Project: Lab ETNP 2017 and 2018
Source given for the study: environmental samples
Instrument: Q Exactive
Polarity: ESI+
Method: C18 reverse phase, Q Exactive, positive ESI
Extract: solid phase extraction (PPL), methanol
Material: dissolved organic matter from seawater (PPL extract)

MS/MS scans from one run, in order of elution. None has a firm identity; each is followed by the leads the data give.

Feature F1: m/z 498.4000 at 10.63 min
85.101	23	C6H13+
87.044	4	C4H7O2+
89.060	100	C4H9O2+
97.101	5	C7H13+
99.117	3
107.070	2
117.091	5	C6H13O2+
130.086	3
133.086	52	C6H13O3+
155.180	3
177.112	16	C8H17O4+
199.206	2
221.139	2
243.232	7	C15H31O2+
283.175	2
287.258	5
327.201	8	C14H31O8+
481.374	14	C25H53O8+
What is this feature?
Tentatively CCCCCCCCCCCOCCOCCOCCOCCOCCOCCOCCO or a related isomer (C25H52O8, [M+NH4]+).
Structure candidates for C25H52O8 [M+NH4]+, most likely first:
CCCCCCCCCCCOCCOCCOCCOCCOCCOCCOCCO, p=56%
something else, p=44%

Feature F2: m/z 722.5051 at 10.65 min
85.101	21	C6H13+
87.044	27	C4H7O2+
89.060	100	C4H9O2+
121.065	16	C8H9O+
131.070	9	C6H11O3+
133.086	71	C6H13O3+
135.080	5	C9H11O+
147.080	11	C10H11O+
149.096	8	C10H13O+
163.112	5	C11H15O+
165.091	8	C10H13O2+
175.097	5	C8H15O4+
177.112	19	C8H17O4+
247.206	23	C17H27O+
273.221	4	C19H29O+
291.232	34	C19H31O2+
335.258	5	C21H35O3+
722.500	5	C37H72NO12+ precursor
What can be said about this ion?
Tentatively CCCCCCCCCc1ccc(OCCOCCOCCOCCOCCOCCOCCOCCOCCOCCOCCO)cc1 or a related isomer (C37H68O12, [M+NH4]+).
Structure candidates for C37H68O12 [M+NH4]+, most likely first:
CCCCCCCCCc1ccc(OCCOCCOCCOCCOCCOCCOCCOCCOCCOCCOCCO)cc1, p=37%
CCCCCCC(C)(C)c1ccc(OCCOCCOCCOCCOCCOCCOCCOCCOCCOCCOCCO)cc1, p=11%
CCC(C)CCC(CC)c1ccc(OCCOCCOCCOCCOCCOCCOCCOCCOCCOCCOCCO)cc1, p=6%
something else, p=46%

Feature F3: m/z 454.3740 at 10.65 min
85.101	21	C6H13+
87.044	2
89.060	100	C4H9O2+
97.101	3
99.117	3
107.070	3
117.091	3
130.086	3
133.086	49	C6H13O3+
155.180	2
177.112	14	C8H17O4+
195.123	2
239.149	3
243.232	7	C15H31O2+
283.175	11	C12H27O7+
287.258	3
437.347	19	C23H49O7+
What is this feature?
Tentatively CCCCCCCCCCCOCCOCCOCCOCCOCCOCCO or a related isomer (C23H48O7, [M+NH4]+).
Structure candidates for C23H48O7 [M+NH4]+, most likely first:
CCCCCCCCCCCOCCOCCOCCOCCOCCOCCO, p=66%
something else, p=34%

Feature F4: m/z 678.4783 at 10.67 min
85.101	21	C6H13+
87.044	20	C4H7O2+
89.060	100	C4H9O2+
121.065	17	C8H9O+
131.070	9	C6H11O3+
133.086	67	C6H13O3+
135.080	4	C9H11O+
147.081	11	C10H11O+
149.096	7	C10H13O+
163.112	5	C11H15O+
165.091	11	C10H13O2+
175.097	4	C8H15O4+
177.112	19	C8H17O4+
209.118	4
247.206	23	C17H27O+
291.232	32	C19H31O2+
335.258	5	C21H35O3+
661.454	6	C35H65O11+
Identity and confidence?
Tentatively CCCCCCCCCc1ccc(OCCOCCOCCOCCOCCOCCOCCOCCOCCOCCO)cc1 or a related isomer (C35H64O11, [M+NH4]+).
Structure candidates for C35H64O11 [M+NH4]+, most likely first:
CCCCCCCCCc1ccc(OCCOCCOCCOCCOCCOCCOCCOCCOCCOCCO)cc1, p=18%
CCCCCCC(C)(C)c1ccc(OCCOCCOCCOCCOCCOCCOCCOCCOCCOCCO)cc1, p=14%
CC(C)CC(C)CC(C)c1ccc(OCCOCCOCCOCCOCCOCCOCCOCCOCCOCCO)cc1, p=6%
something else, p=62%

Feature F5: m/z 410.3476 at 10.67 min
85.101	20	C6H13+
89.060	100
97.101	3
99.117	3
107.071	3
117.091	3
130.086	3
133.086	57
151.097	5	C6H15O4+
155.180	3
177.112	11
195.123	4
199.206	2
239.149	22	C10H23O6+
243.232	6
393.321	27	C21H45O6+
What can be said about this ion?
Tentatively 2-[2-[2-[2-(2-undecoxyethoxy)ethoxy]ethoxy]ethoxy]ethanol, CCCCCCCCCCCOCCOCCOCCOCCOCCO or a related isomer (C21H44O6, [M+NH4]+).
Structure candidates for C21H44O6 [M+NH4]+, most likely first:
2-[2-[2-[2-(2-undecoxyethoxy)ethoxy]ethoxy]ethoxy]ethanol, CCCCCCCCCCCOCCOCCOCCOCCOCCO, p=66%
CC(C)CCCCCCCCOCCOCCOCCOCCOCCO, p=5%
something else, p=29%

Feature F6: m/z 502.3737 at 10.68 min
85.101	27	C6H13+
87.044	8	C4H7O2+
89.060	100
93.070	8	C7H9+
121.065	58	C8H9O+
133.086	63
147.080	12	C10H11O+
163.112	5	C11H15O+
165.091	43	C10H13O2+
177.112	17
209.117	16	C12H17O3+
247.206	28	C17H27O+
271.154	4	C14H23O5+
291.232	34
315.180	4	C16H27O6+
335.259	5
359.207	45	C18H31O7+
485.347	22	C27H49O7+
Which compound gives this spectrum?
Tentatively CCCCCCCCCc1ccc(OCCOCCOCCOCCOCCOCCO)cc1 or a related isomer (C27H48O7, [M+NH4]+).
Structure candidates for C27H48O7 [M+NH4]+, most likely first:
CCCCCCC(C)(C)c1ccc(OCCOCCOCCOCCOCCOCCO)cc1, p=21%
CCCCCCCCCc1ccc(OCCOCCOCCOCCOCCOCCO)cc1, p=14%
something else, p=65%

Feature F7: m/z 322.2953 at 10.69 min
85.101	20	C6H13+
89.060	100
97.101	2
99.117	2
107.070	7	C4H11O3+
130.086	3
133.086	28
151.097	67	C6H15O4+
243.232	2
305.269	20	C17H37O4+
What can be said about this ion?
Tentatively 2-[2-(2-undecoxyethoxy)ethoxy]ethanol, CCCCCCCCCCCOCCOCCOCCO or a related isomer (C17H36O4, [M+NH4]+). Class: Organooxygen compounds.
Structure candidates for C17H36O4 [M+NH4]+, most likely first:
2-[2-(2-undecoxyethoxy)ethoxy]ethanol, CCCCCCCCCCCOCCOCCOCCO, p=69%
2-[2-[2-(9-methyldecoxy)ethoxy]ethoxy]ethanol, CC(C)CCCCCCCCOCCOCCOCCO, p=7%
something else, p=24%

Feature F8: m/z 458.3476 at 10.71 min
85.101	30	C6H13+
87.044	4	C4H7O2+
89.060	96
91.054	4
93.070	10	C7H9+
121.065	91	C8H9O+
133.086	70
147.080	12	C10H11O+
149.096	3
165.091	59	C10H13O2+
177.112	11
209.117	25	C12H17O3+
227.128	6	C12H19O4+
247.206	22	C17H27O+
271.154	5	C14H23O5+
291.232	23
315.180	100	C16H27O6+
441.321	23	C25H45O6+
Best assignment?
Tentatively CCCCCCCCCc1ccc(OCCOCCOCCOCCOCCO)cc1 or a related isomer (C25H44O6, [M+NH4]+).
Structure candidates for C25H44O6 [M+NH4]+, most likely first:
CCCCCCC(C)(C)c1ccc(OCCOCCOCCOCCOCCO)cc1, p=28%
CCCCCCCCCc1ccc(OCCOCCOCCOCCOCCO)cc1, p=14%
something else, p=58%

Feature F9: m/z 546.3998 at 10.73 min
85.101	22	C6H13+
87.044	10	C4H7O2+
89.060	100
93.070	4	C7H9+
121.065	39	C8H9O+
133.086	68
135.080	5	C9H11O+
147.081	12	C10H11O+
149.096	8	C10H13O+
163.112	6	C11H15O+
165.091	24	C10H13O2+
177.112	19
209.117	11	C12H17O3+
247.206	24	C17H27O+
291.232	32	C19H31O2+
335.258	8
403.233	16	C20H35O8+
529.374	17	C29H53O8+
Identity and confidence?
Tentatively CCCCCCCCCc1ccc(OCCOCCOCCOCCOCCOCCOCCO)cc1 or a related isomer (C29H52O8, [M+NH4]+). Class: Benzene and substituted derivatives.
Structure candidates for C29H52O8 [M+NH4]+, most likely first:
CCCCCCCCCc1ccc(OCCOCCOCCOCCOCCOCCOCCO)cc1, p=22%
CCCCCCC(C)(C)c1ccc(OCCOCCOCCOCCOCCOCCOCCO)cc1, p=18%
something else, p=60%

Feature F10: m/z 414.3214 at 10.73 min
85.101	22	C6H13+
89.060	49
93.070	8	C7H9+
95.049	3
121.065	70	C8H9O+
133.086	26
147.080	6	C10H11O+
165.091	47	C10H13O2+
177.112	7
183.102	4	C10H15O3+
209.117	13	C12H17O3+
227.128	3
247.206	6
271.154	100	C14H23O5+
291.232	6
397.295	7	C23H41O5+
Which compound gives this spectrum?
C23H44NO5+; most likely C23H40O5 as [M+NH4]+. No structure assigned.
Structure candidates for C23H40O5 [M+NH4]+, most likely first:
CCCCCCC(C)(C)c1ccc(OCCOCCOCCOCCO)cc1, p=30%
something else, p=70%

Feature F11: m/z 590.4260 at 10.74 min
85.101	18	C6H13+
87.044	13	C4H7O2+
89.060	100
121.065	36	C8H9O+
131.070	5	C6H11O3+
133.086	74
135.080	12	C9H11O+
147.081	15	C10H11O+
149.096	16	C10H13O+
163.112	6	C11H15O+
165.091	23	C10H13O2+
177.112	22
209.117	9	C12H17O3+
247.206	20	C17H27O+
291.232	39	C19H31O2+
335.258	5
447.259	10	C22H39O9+
573.399	14	C31H57O9+
Annotation?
Tentatively CCCCCCCCCc1ccc(OCCOCCOCCOCCOCCOCCOCCOCCO)cc1 or a related isomer (C31H56O9, [M+NH4]+).
Structure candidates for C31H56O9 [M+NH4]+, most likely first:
CCCCCCCCCc1ccc(OCCOCCOCCOCCOCCOCCOCCOCCO)cc1, p=30%
CCCCCCC(C)(C)c1ccc(OCCOCCOCCOCCOCCOCCOCCOCCO)cc1, p=20%
something else, p=50%

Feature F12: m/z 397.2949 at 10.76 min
85.101	31	C6H13+
89.060	67
93.070	12	C7H9+
95.086	7	C7H11+
109.101	10	C8H13+
121.065	100	C8H9O+
123.080	6	C8H11O+
123.117	7	C9H15+
133.086	35
147.081	7	C10H11O+
165.091	56	C10H13O2+
171.063	8
177.112	7
209.118	13	C12H17O3+
271.154	52	C14H23O5+
291.232	8	C19H31O2+
379.315	13
397.292	18	C23H41O5+ precursor
Best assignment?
Tentatively nonoxynol 4, CCCCCCCCCc1ccc(OCCOCCOCCOCCO)cc1 or a related isomer (C23H40O5, [M+H]+).
Structure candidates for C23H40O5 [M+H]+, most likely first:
CCCCCCC(C)(C)c1ccc(OCCOCCOCCOCCO)cc1, p=25%
nonoxynol 4, CCCCCCCCCc1ccc(OCCOCCOCCOCCO)cc1, p=19%
something else, p=56%

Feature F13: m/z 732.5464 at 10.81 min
85.101	17	C6H13+
87.044	12	C4H7O2+
89.060	100	C4H9O2+
97.101	3
99.117	4
111.117	3
117.091	9	C6H13O2+
130.086	3
131.070	3
133.086	50	C6H13O3+
175.096	2
177.112	15	C8H17O4+
221.138	3
257.248	6	C16H33O2+
301.275	3
715.523	3
732.546	4	C36H78NO13+ precursor
What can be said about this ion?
Tentatively CCCCCCCCCCCCOCCOCCOCCOCCOCCOCCOCCOCCOCCOCCOCCOCCO or a related isomer (C36H74O13, [M+NH4]+). Class: Organooxygen compounds.
Structure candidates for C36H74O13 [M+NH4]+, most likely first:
CCCCCCCCCCCCOCCOCCOCCOCCOCCOCCOCCOCCOCCOCCOCCOCCO, p=55%
something else, p=45%

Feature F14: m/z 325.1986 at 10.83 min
81.070	12	C6H9+
83.086	4	C6H11+
93.070	6	C7H9+
95.086	18	C7H11+
97.065	4	C6H9O+
97.101	7	C7H13+
99.081	4	C6H11O+
107.085	7	C8H11+
109.101	11	C8H13+
121.101	9	C9H13+
123.117	8	C9H15+
135.117	7	C10H15+
137.133	6	C10H17+
149.132	5	C11H17+
284.296	10
289.253	6
307.263	60
325.199	100	C16H30NaO5+ precursor
What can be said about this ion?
C16H30NaO5+; most likely C16H30O5 as [M+Na]+. No structure assigned. This ion alone may not settle the call.

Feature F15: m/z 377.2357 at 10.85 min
81.070	4	C6H9+
85.065	100	C5H9O+
85.101	11	C6H13+
87.044	5	C4H7O2+
89.060	8
93.070	4	C7H9+
95.086	8	C7H11+
105.001	16	C3H5O2S+
109.101	5	C8H13+
113.096	64	C7H13O+
119.016	31	C4H7O2S+
121.101	5	C9H13+
123.080	37	C8H11O+
133.086	4
147.117	4
149.023	12
163.112	4
336.251	6
What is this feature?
C19H37O5S+; most likely C19H36O5S as [M+H]+. No structure assigned. Class: Carboxylic acids and derivatives. This scan alone may not settle the call.

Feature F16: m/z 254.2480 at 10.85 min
81.070	24	C6H9+
83.086	54	C6H11+
95.086	23	C7H11+
97.065	15	C6H9O+
97.101	45	C7H13+
100.076	16	C5H10NO+
107.086	14	C8H11+
109.101	16	C8H13+
111.080	16	C7H11O+
111.117	16	C8H15+
114.091	19	C6H12NO+
121.101	20	C9H13+
135.117	27	C10H15+
149.133	19
163.148	14
219.211	49	C16H27+
237.222	32	C16H29O+
254.248	100	C16H32NO+ precursor
Identity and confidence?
C16H32NO+; most likely C16H31NO as [M+H]+. No structure assigned.

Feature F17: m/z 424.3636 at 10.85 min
85.101	9	C6H13+
89.060	100
107.070	3
130.086	3
133.086	71
151.097	7	C6H15O4+
177.112	11
195.122	5	C8H19O5+
239.149	61	C10H23O6+
407.338	7	C22H47O6+
Best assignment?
Likely Laureth-5, CCCCCCCCCCCCOCCOCCOCCOCCOCCO or a close isomer (C22H46O6, [M+NH4]+).
Structure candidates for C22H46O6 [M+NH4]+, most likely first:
Laureth-5, CCCCCCCCCCCCOCCOCCOCCOCCOCCO, p=81%
something else, p=19%

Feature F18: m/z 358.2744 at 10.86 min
81.070	3	C6H9+
83.086	2	C6H11+
85.065	5	C5H9O+
86.097	26	C5H12N+
95.049	3	C6H7O+
95.086	4	C7H11+
102.091	4	C5H12NO+
109.101	3	C8H13+
113.060	10	C6H9O2+
114.091	7	C6H12NO+
120.065	2
123.117	2	C9H15+
127.075	2	C7H11O2+
131.070	8
283.263	3
313.253	8	C22H33O+
317.206	5
358.274	100	C23H36NO2+ precursor
Identity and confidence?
C23H36NO2+; most likely C23H35NO2 as [M+H]+. No structure assigned. This scan alone may not settle the call.
Structure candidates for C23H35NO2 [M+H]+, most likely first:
1-[4-(1-adamantyl)phenoxy]-3-(tert-butylamino)propan-2-ol, CC(C)(C)NCC(O)COc1ccc(C23CC4CC(CC(C4)C2)C3)cc1, p=21%
something else, p=79%

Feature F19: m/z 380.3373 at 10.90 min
85.101	80	C6H13+
89.060	100
107.070	12	C4H11O3+
108.081	16
120.081	13
133.086	45
133.101	21	C10H13+
134.097	13
145.101	12	C11H13+
148.112	10
160.112	34
162.128	26	C11H16N+
163.136	19	C11H17N+•
194.100	24
195.084	16
195.123	56	C8H19O5+
212.111	33
363.311	22	C20H43O5+
Which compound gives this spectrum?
Best ion formula, uncertain: C20H46NO5+.

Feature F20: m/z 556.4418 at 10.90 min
85.101	16	C6H13+
87.044	4
89.060	100	C4H9O2+
97.101	4	C7H13+
99.117	4
107.070	2
111.117	2
117.091	8	C6H13O2+
130.086	3
131.071	5	C6H11O3+
133.086	55	C6H13O3+
169.195	3
177.112	19	C8H17O4+
221.139	3
257.247	7	C16H33O2+
301.274	4	C18H37O3+
371.226	5
539.416	10	C28H59O9+
Annotation?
Tentatively Octaethylene glycol monododecyl ether, CCCCCCCCCCCCOCCOCCOCCOCCOCCOCCOCCOCCO or a related isomer (C28H58O9, [M+NH4]+). Class: Organooxygen compounds.
Structure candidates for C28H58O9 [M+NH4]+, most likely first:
Octaethylene glycol monododecyl ether, CCCCCCCCCCCCOCCOCCOCCOCCOCCOCCOCCOCCO, p=58%
something else, p=42%

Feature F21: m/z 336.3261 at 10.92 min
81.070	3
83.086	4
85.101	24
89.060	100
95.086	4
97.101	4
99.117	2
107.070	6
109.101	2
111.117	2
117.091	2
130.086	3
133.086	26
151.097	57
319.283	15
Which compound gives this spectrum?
Best ion formula, uncertain: C22H42NO+. This scan alone may not settle the call. Some main peaks are unassigned, so the spectrum may be mixed.

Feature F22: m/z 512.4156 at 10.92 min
85.101	18	C6H13+
87.044	3
89.060	100	C4H9O2+
97.101	4
99.117	3
111.117	3
117.091	6	C6H13O2+
130.086	3
133.086	54	C6H13O3+
177.112	13	C8H17O4+
221.138	2
256.264	3
257.248	6	C16H33O2+
283.264	5
301.274	3
327.201	7	C14H31O8+
495.389	12	C26H55O8+
Identity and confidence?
Likely Dodecylheptaglycol, CCCCCCCCCCCCOCCOCCOCCOCCOCCOCCOCCO or a close isomer (C26H54O8, [M+NH4]+). Class: Organooxygen compounds.
Structure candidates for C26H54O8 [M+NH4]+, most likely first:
Dodecylheptaglycol, CCCCCCCCCCCCOCCOCCOCCOCCOCCOCCOCCO, p=70%
something else, p=30%

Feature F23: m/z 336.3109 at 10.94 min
81.070	8	C6H9+
83.086	6	C6H11+
85.101	19	C6H13+
89.060	100
95.085	9	C7H11+
97.101	7	C7H13+
107.070	7	C4H11O3+
109.101	6	C8H13+
111.117	3
121.101	3
123.117	3
130.086	3
133.086	31
135.117	2
151.096	68	C6H15O4+
257.247	2
301.289	3
319.283	20
Identity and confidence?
Likely Triethylene Glycol Monododecyl Ether, CCCCCCCCCCCCOCCOCCOCCO or a close isomer (C18H38O4, [M+NH4]+).
Structure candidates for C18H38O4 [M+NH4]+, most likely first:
Triethylene Glycol Monododecyl Ether, CCCCCCCCCCCCOCCOCCOCCO, p=71%
2-[2-[2-(10-methylundecoxy)ethoxy]ethoxy]ethanol, CC(C)CCCCCCCCCOCCOCCOCCO, p=6%
2-[2-[2-(3-methylundecoxy)ethoxy]ethoxy]ethanol, CCCCCCCCC(C)CCOCCOCCOCCO, p=5%
2-[2-[2-(9-methylundecoxy)ethoxy]ethoxy]ethanol, CCC(C)CCCCCCCCOCCOCCOCCO, p=4%
2-[2-[2-(5-methylundecoxy)ethoxy]ethoxy]ethanol, CCCCCCC(C)CCCCOCCOCCOCCO, p=3%
something else, p=11%

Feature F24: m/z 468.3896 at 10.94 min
83.086	3
85.101	16	C6H13+
89.060	100
97.101	4
99.117	3
107.070	3
111.117	3
113.133	2
117.091	4
130.087	2
133.086	51
169.195	2
177.112	16
239.149	2
257.247	7	C16H33O2+
283.175	13	C12H27O7+
301.274	2
451.364	17	C24H51O7+
Identity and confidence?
C24H54NO7+; most likely C24H50O7 as [M+NH4]+. No structure assigned.
Structure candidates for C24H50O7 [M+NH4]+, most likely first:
Hexaethylene glycol monododecyl ether, CCCCCCCCCCCCOCCOCCOCCOCCOCCOCCO, p=38%
CCCCCCCCCCC(C)OCCOCCOCCOCCOCCOCCO (in silico), p=5%
something else, p=57%

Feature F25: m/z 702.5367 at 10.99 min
85.101	8	C6H13+
87.044	12	C4H7O2+
89.060	100	C4H9O2+
117.091	6	C6H13O2+
130.086	3
131.070	3
133.086	73	C6H13O3+
177.113	22	C8H17O4+
221.139	2
283.175	3
459.283	2
503.311	7
702.541	2	C35H76NO12+ precursor
What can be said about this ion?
Best ion formula, uncertain: C35H76NO12+.
Structure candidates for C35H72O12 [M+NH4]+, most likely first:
CCCCCCCCCCCCCOCCOCCOCCOCCOCCOCCOCCOCCOCCOCCOCCO, p=41%
something else, p=59%
